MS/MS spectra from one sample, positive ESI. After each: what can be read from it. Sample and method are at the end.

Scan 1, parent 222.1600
# above 30% of base peak
222.160 [C12H20N3O+ (precursor)],163.123 [C10H15N2+ loss of C2H5NO]
# 5-30%
180.149 [C10H18N3+ loss of C2H2O],122.068,121.065 [C8H9O+ loss of C4H11N3],87.045
# below 5%
181.106,149.108,139.095,121.076
-> Ion C12H20N3O+, likely [M+H]+ of C12H19N3O; structure open. Confidence 0.83. Elutes at 210 s.

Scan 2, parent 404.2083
# above 30% of base peak
404.211 [C23H26N5O2+ (precursor)],257.140 [C14H17N4O+ loss of C9H9NO],240.113 [C14H14N3O+ loss of C9H12N2O],172.112 [C12H14N+]
# 5-30%
214.134 [C13H16N3+ loss of C10H10N2O2],197.107 [C13H13N2+],148.076 [C9H10NO+],130.065 [C9H8N+],109.076 [C6H9N2+]
# below 5%
340.095
-> Tentative composition C23H26N5O2+. Confidence 0.66. Elutes at 239 s.

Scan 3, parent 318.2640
# above 30% of base peak
237.185 [C15H25O2+ loss of C2H11NO2],151.112 [C10H15O+ loss of C7H21NO3],127.112 [C8H15O+ loss of C9H21NO3]
# 5-30%
255.195 [C15H27O3+ loss of C2H9NO],155.107 [C9H15O2+ loss of C8H21NO2],145.101 [C11H13+ loss of C6H23NO4],143.107 [C8H15O2+ loss of C9H21NO2],139.112 [C9H15O+ loss of C8H21NO3],133.101 [C10H13+ loss of C7H23NO4],85.065 [C5H9O+]
-> Ion C17H36NO4+, likely [M+NH4]+ of C17H32O4; structure open. Confidence 0.84. Elutes at 258 s.

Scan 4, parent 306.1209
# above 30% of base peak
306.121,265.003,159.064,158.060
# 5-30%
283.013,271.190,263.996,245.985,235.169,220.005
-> Ion formula C16H17N3NaO2+; adduct and structure open. Another ion of the same compound would help confirm this. Elutes at 245 s.

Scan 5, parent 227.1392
# above 30% of base peak
227.138 [C11H19N2O3+ (precursor)],165.091 [C10H13O2+ loss of CH6N2O],90.977,86.097 [C5H12N+ loss of C6H7NO3]
# 5-30%
210.112 [C11H16NO3+ loss of NH3],143.082 [C6H11N2O2+ loss of C5H8O],126.055 [C6H8NO2+ loss of C5H11NO],98.060 [C5H8NO+ loss of C6H11NO2],91.055 [C7H7+ loss of C4H12N2O3],86.061 [C4H8NO+ loss of C7H11NO2]
-> Ion C11H19N2O3+, likely [M+H]+ of C11H18N2O3; structure open. Likely class: Carboxylic acids and derivatives. Confidence 0.87. Elutes at 223 s.

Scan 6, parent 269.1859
# above 30% of base peak
224.128 [C12H18NO3+ loss of C2H7N],165.091 [C10H13O2+ loss of C4H12N2O]
# 5-30%
207.101,182.117 [C10H16NO2+ loss of C4H9NO]
# below 5%
150.091,150.067
-> Ion C14H25N2O3+, likely [M+NH4]+ of C14H21NO3; structure open. A better scan would help confirm this. Confidence 0.73. Elutes at 228 s.

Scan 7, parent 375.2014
# above 30% of base peak
375.203 [C19H27N4O4+ (precursor)],210.124 [C10H16N3O2+ loss of C9H11NO2],196.108 [C9H14N3O2+ loss of C10H13NO2],166.097 [C8H12N3O+]
# 5-30%
357.195,343.176 [C18H23N4O3+ loss of CH4O],307.124,228.134 [C10H18N3O3+ loss of C9H9NO],180.113 [C9H14N3O+ loss of C10H13NO3],178.098 [C9H12N3O+ loss of C10H15NO3]
-> Tentative composition C19H27N4O4+. Confidence 0.51. Elutes at 224 s.

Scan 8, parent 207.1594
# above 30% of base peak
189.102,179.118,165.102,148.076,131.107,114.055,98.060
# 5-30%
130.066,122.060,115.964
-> No confident formula. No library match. Elutes at 225 s.

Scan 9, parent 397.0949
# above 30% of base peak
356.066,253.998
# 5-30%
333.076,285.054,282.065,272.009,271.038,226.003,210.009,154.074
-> Likely iron adduct ion: FeC17H25O7+. Confidence 0.53. Elutes at 214 s.

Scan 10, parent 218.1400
# above 30% of base peak
162.077 [C7H8N5+ loss of C4H8],150.077 [C6H8N5+ loss of C5H8]
# 5-30%
218.140 [C11H16N5+ (precursor)]
# below 5%
133.051
-> [M+H]+ of C11H15N5; best candidate, uncertain: 9-methyl-N-(3-methylbut-2-enyl)purin-6-amine, CC(C)=CCNc1ncnc2c1ncn2C. Confidence 0.51. Elutes at 208 s.
Ranked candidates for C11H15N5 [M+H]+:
9-methyl-N-(3-methylbut-2-enyl)purin-6-amine, CC(C)=CCNc1ncnc2c1ncn2C: 0.51
CC(C)=CCNc1ncnc2c1cnn2C: 0.07
7-methyl-N-(3-methylbut-2-enyl)purin-6-amine, CC(C)=CCNc1ncnc2ncn(C)c12: 0.07
not listed: 0.35

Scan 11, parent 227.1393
# above 30% of base peak
227.139 [C11H19N2O3+ (precursor)],209.106,86.097 [C5H12N+ loss of C6H7NO3]
# 5-30%
167.106 [C10H15O2+ loss of CH4N2O],152.065,139.112 [C9H15O+ loss of C2H4N2O2],123.081 [C8H11O+ loss of C3H8N2O2],114.055 [C5H8NO2+ loss of C6H11NO],90.977,86.061 [C4H8NO+ loss of C7H11NO2]
-> Tentatively cyclo(L-Leu-L-4-Hyp), CC(C)CC1NC(=O)C2CC(O)CN2C1=O or a related isomer (C11H18N2O3, [M+H]+). Likely class: Carboxylic acids and derivatives. Confidence 0.52. Elutes at 209 s.

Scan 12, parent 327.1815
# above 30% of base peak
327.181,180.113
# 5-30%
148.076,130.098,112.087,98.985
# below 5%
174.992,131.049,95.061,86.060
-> Low-mass fragments fit 95.061 C5H7N2+, 86.060 C4H8NO+. Ranked ion formulas (unconfirmed): C18H23N4O2+ (score 0.46, explains 87%). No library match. Elutes at 239 s.

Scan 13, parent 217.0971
# above 30% of base peak
175.087 [C10H11N2O+ loss of C2H2O],158.060 [C10H8NO+ (piece *CC(=O)c1c[nH]c2ccccc12)],157.076 [C10H9N2+ loss of C2H4O2],118.065 [C8H8N+ (piece *c1c[nH]c2ccccc12)],100.040 [C4H6NO2+ (piece *C(=O)CNC(C)=O)]
# 5-30%
217.097 [C12H13N2O2+ (precursor)],199.087 [C12H11N2O+ loss of H2O],171.092 [C11H11N2+ loss of CH2O2],130.065 [C9H8N+ indolylmethyl (quinolinium)]
# below 5%
129.070
-> [M+H]+ of C12H12N2O2, probably N-Acetyl-beta-oxotryptamine, CC(=O)NCC(=O)c1c[nH]c2ccccc12. Likely class: Indoles and derivatives. Confidence 0.70. Elutes at 235 s.
Ranked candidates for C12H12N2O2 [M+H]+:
N-Acetyl-beta-oxotryptamine, CC(=O)NCC(=O)c1c[nH]c2ccccc12: 0.70
N-[(1S)-1-(1H-indol-3-yl)-2-oxoethyl]acetamide, CC(=O)NC(C=O)c1c[nH]c2ccccc12: 0.04
not listed: 0.26

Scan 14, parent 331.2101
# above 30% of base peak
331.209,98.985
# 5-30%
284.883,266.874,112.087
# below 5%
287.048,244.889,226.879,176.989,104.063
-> Ion C15H32NaO6+, likely [M+Na]+ of C15H32O6; structure open. Likely class: Organooxygen compounds. Another ion of the same compound would help confirm this. Confidence 0.87. Elutes at 257 s.

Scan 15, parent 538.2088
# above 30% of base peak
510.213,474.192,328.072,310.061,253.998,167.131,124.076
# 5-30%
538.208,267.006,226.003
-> Precursor loses CO to 510.213, CH2O2 + H2O to 474.192. No confident formula. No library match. Elutes at 211 s.

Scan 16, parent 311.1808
# above 30% of base peak
311.183 [C12H27N2O7+ (precursor)],164.107 [C10H14NO+ loss of C2H13NO6],122.097 [C8H12N+ loss of C4H15NO7],105.070 [C8H9+]
# 5-30%
148.076 [C9H10NO+ loss of C3H17NO6],131.049 [C9H7O+ loss of C3H20N2O6]
# below 5%
265.004,130.065,103.054,83.061
-> Tentative composition C12H27N2O7+. Another ion of the same compound would help confirm this. Confidence 0.50. Elutes at 242 s.

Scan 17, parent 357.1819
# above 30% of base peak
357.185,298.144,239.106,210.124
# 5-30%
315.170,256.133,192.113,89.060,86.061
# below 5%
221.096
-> Precursor loses C2H2O to 315.170. Low-mass fragments fit 89.060 C4H9O2+, 86.061 C4H8NO+. No confident formula. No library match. Elutes at 232 s.

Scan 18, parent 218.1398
# above 30% of base peak
162.077 [C7H8N5+ loss of C4H8],150.077 [C6H8N5+ loss of C5H8]
# 5-30%
218.140 [C11H16N5+ (precursor)]
-> [M+H]+ of C11H15N5; best candidate, uncertain: 9-methyl-N-(3-methylbut-2-enyl)purin-6-amine, CC(C)=CCNc1ncnc2c1ncn2C. Confidence 0.51. Elutes at 214 s.
Ranked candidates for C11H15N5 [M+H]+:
9-methyl-N-(3-methylbut-2-enyl)purin-6-amine, CC(C)=CCNc1ncnc2c1ncn2C: 0.51
CC(C)=CCNc1ncnc2c1cnn2C: 0.07
7-methyl-N-(3-methylbut-2-enyl)purin-6-amine, CC(C)=CCNc1ncnc2ncn(C)c12: 0.07
not listed: 0.35

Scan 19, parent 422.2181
# above 30% of base peak
422.219 [C23H28N5O3+ (precursor)],275.150 [C14H19N4O2+ loss of C9H9NO],233.128 [C13H17N2O2+ loss of C10H11N3O],172.112 [C12H14N+]
# 5-30%
198.092 [C13H12NO+],169.108 [C7H13N4O+],152.082 [C7H10N3O+],148.076 [C9H10NO+],112.087 [C5H10N3+],110.072 [C5H8N3+]
-> Tentative composition C23H28N5O3+. Confidence 0.63. Elutes at 238 s.

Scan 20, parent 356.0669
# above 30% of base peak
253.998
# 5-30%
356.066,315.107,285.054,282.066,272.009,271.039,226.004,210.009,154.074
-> Precursor loses C2H2O3 to 282.066, C6H10O4 to 210.009. No confident formula. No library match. Elutes at 215 s.

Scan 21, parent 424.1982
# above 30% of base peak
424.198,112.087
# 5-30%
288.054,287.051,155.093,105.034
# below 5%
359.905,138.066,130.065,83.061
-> No confident formula. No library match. Elutes at 249 s.

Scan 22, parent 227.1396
# above 30% of base peak
227.139 [C11H19N2O3+ (precursor)],90.977,86.097 [C5H12N+ loss of C6H7NO3],86.061 [C4H8NO+ loss of C7H11NO2]
# 5-30%
213.066,199.144 [C10H19N2O2+ loss of CO],185.071,158.964,114.092 [C6H12NO+ loss of C5H7NO2],114.055 [C5H8NO2+ loss of C6H11NO]
-> Tentatively cyclo(L-Leu-L-4-Hyp), CC(C)CC1NC(=O)C2CC(O)CN2C1=O or a related isomer (C11H18N2O3, [M+H]+). Likely class: Carboxylic acids and derivatives. Confidence 0.54. Elutes at 255 s.
Ranked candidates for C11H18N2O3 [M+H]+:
cyclo(L-Leu-L-4-Hyp), CC(C)CC1NC(=O)C2CC(O)CN2C1=O: 0.09
CCC(C)C1NC(=O)C2CC(O)CN2C1=O: 0.03
not listed: 0.88

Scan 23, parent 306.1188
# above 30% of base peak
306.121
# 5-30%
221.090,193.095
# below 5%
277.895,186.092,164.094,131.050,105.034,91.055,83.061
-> Low-mass fragments fit 91.055 C7H7+, 83.061 C4H7N2+. No confident formula. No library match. Elutes at 226 s.

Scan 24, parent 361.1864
# above 30% of base peak
361.187 [C18H25N4O4+ (precursor)],297.129,214.119 [C9H16N3O3+ loss of C9H9NO],196.108 [C9H14N3O2+ loss of C9H11NO2],146.092 [C5H12N3O2+]
# 5-30%
343.176 [C18H23N4O3+ loss of H2O],166.098 [C8H12N3O+ loss of C10H13NO3],152.082 [C7H10N3O+],131.049 [C9H7O+],112.087 [C5H10N3+]
-> Ion C18H25N4O4+, likely [M+H]+ of C18H24N4O4; structure open. Confidence 0.73. Elutes at 209 s.

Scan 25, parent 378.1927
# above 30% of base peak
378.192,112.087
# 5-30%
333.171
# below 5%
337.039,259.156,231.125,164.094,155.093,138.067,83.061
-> Precursor loses CH3NO to 333.171. No confident formula. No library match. Elutes at 254 s.

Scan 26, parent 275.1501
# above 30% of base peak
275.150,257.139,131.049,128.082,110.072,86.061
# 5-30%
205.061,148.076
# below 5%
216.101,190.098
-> Precursor loses H2O to 257.139. Ranked ion formulas (unconfirmed): C14H19N4O2+ (score 0.78, explains 92%). The first would be C14H18N4O2 as [M+H]+. Under C14H19N4O2+: assigned ions: 257.139 C14H17N4O+, 148.076 C9H10NO+, 131.049 C9H7O+, 128.082 C5H10N3O+, 110.072 C5H8N3+, 86.061 C4H8NO+. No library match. Elutes at 206 s.

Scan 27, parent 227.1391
# above 30% of base peak
227.139 [C11H19N2O3+ (precursor)],90.977,86.097 [C5H12N+ loss of C6H7NO3]
# 5-30%
199.144 [C10H19N2O2+ loss of CO],185.128 [C9H17N2O2+ loss of C2H2O],184.099,149.023,114.055 [C5H8NO2+ loss of C6H11NO],86.061 [C4H8NO+ loss of C7H11NO2]
# below 5%
181.133 [C10H17N2O+ loss of CH2O2]
-> Ion C11H19N2O3+, likely [M+H]+ of C11H18N2O3; structure open. Likely class: Carboxylic acids and derivatives. Confidence 0.86. Elutes at 237 s.

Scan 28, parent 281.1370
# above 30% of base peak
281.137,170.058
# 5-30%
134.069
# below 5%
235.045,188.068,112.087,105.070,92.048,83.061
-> Ranked ion formulas (unconfirmed): C15H21O5+ (score 0.21, explains 72%). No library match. Elutes at 216 s.

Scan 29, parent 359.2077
# above 30% of base peak
359.207 [C19H27N4O3+ (precursor)],194.129 [C10H16N3O+ loss of C9H11NO2],180.113 [C9H14N3O+ loss of C10H13NO2]
# 5-30%
341.197 [C19H25N4O2+ loss of H2O],327.181 [C18H23N4O2+ loss of CH4O],212.139 [C10H18N3O2+ loss of C9H9NO],162.103 [C9H12N3+ loss of C10H15NO3],131.049 [C9H7O+],112.087 [C5H10N3+],111.055 [C5H7N2O+]
-> Ion C19H27N4O3+, likely [M+H]+ of C19H26N4O3; structure open. Confidence 0.87. Elutes at 242 s.

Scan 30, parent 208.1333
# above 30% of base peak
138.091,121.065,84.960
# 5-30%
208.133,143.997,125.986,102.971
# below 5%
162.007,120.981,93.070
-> Ion formula C12H18NO2+; adduct and structure open. Elutes at 250 s.

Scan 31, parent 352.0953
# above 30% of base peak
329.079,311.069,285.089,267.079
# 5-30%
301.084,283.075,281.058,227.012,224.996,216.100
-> Likely iron adduct ion: FeC14H22N3O4+. A better scan would help confirm this. Confidence 0.87. Elutes at 206 s.

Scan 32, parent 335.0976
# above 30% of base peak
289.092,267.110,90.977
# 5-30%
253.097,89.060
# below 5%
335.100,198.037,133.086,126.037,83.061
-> Precursor loses CH2O2 to 289.092. Low-mass fragments fit 89.060 C4H9O2+. No confident formula. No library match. Elutes at 227 s.

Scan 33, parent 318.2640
# above 30% of base peak
237.185 [C15H25O2+ loss of C2H11NO2],205.097,151.112 [C10H15O+ loss of C7H21NO3],141.055 [C7H9O3+ loss of C10H27NO],127.112 [C8H15O+ loss of C9H21NO3],83.050 [C5H7O+]
# 5-30%
255.195 [C15H27O3+ loss of C2H9NO],155.107 [C9H15O2+ loss of C8H21NO2],120.081,111.044 [C6H7O2+]
-> Ion formula C17H36NO4+; adduct and structure open. A better scan would help confirm this. Confidence 0.96. Elutes at 252 s.

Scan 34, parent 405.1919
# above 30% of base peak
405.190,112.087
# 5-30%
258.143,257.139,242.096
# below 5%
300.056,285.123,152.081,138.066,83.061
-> Ranked ion formulas (unconfirmed): C23H25N4O3+ (score 0.19, explains 81%). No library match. Elutes at 257 s.

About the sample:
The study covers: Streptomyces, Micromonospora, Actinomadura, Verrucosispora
Mass spectrometer: Q Exactive
Time: 7 days
Medium: medium A1
Extract: ethyl acetate
Method: Q Exactive, C18, positive mode
Strain: PTE-031
Material: bacterial culture crude extract
Title: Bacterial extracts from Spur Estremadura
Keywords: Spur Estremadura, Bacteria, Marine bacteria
